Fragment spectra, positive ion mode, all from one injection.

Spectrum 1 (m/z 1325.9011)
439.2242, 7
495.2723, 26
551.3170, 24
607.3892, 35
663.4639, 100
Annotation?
The ion is C84H127O8P2+. Another ion of the same compound would help confirm this. Much of the strong signal is not assigned to this ion. RT 59.2 min.

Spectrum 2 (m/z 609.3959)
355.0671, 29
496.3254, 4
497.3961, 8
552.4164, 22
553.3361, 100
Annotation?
Tentative composition C38H56O4P+. What was isolated is the M+2 isotope of that ion. RT 59.2 min.

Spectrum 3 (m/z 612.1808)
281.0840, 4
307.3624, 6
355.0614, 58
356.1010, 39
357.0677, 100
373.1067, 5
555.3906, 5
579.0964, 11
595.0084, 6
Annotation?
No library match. Tentative formulas, best first: C29H30N3O12+ (71% of fragment height). RT 58.9 min.

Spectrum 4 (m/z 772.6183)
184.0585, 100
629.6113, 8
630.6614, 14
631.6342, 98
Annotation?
Tentative composition C44H87NO7P+. RT 58.9 min.

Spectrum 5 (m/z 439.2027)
327.0787, 100 "C18H16O4P+"
328.0822, 13
383.1413, 84 "C22H24O4P+ loss of C4H8"
384.1449, 14
439.2042, 27 "C26H32O4P+ (precursor)"
What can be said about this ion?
Ion C26H32O4P+, likely [M+H]+ of C26H31O4P; structure open. Confidence 0.78. RT 59.2 min.
Possible structures for C26H31O4P [M+H]+ (probability): 0.30 bis(4-tert-butylphenyl) phenyl phosphate, CC(C)(C)c1ccc(OP(=O)(Oc2ccccc2)Oc2ccc(C(C)(C)C)cc2)cc1 | 0.12 bis(2-tert-butylphenyl) phenyl phosphate, CC(C)(C)c1ccccc1OP(=O)(Oc1ccccc1)Oc1ccccc1C(C)(C)C | 0.03 (2,4-ditert-butylphenyl) diphenyl phosphate, CC(C)(C)c1ccc(OP(=O)(Oc2ccccc2)Oc2ccccc2)c(C(C)(C)C)c1 | 0.55 none of these

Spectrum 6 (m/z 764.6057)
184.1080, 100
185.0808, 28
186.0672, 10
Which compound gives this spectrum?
Tentative composition C45H82NO8+. A better scan would help confirm this. RT 58.4 min.

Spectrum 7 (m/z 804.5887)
387.2697, 35 "C28H35O+"
389.4403, 7
390.2779, 58
415.3585, 23 "C28H47O2+"
416.3073, 15
418.2867, 100
444.2921, 15
619.5798, 10
663.5588, 17
746.5769, 5
786.6442, 27
Annotation?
The ion is C47H83NO7P+. Class: Glycerophospholipids. A better scan would help confirm this. Confidence 0.94. RT 59.0 min.

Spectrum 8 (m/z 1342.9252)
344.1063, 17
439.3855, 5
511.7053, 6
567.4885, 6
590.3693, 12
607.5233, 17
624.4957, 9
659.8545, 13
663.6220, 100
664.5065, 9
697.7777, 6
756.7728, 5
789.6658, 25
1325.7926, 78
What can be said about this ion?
The ion is C84H130NO8P2+. Another ion of the same compound would help confirm this. Much of the strong signal is not assigned to this ion. RT 59.1 min.

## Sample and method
Organism or sample type: Homo sapiens
Instrument: LTQ Orbitrap Velos
Material: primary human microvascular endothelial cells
Time: 24 h
Method: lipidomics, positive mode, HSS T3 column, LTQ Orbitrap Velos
Extract: MPLEx chloroform phase (lipids)
Treatment: icMERS-CoV infection
Study: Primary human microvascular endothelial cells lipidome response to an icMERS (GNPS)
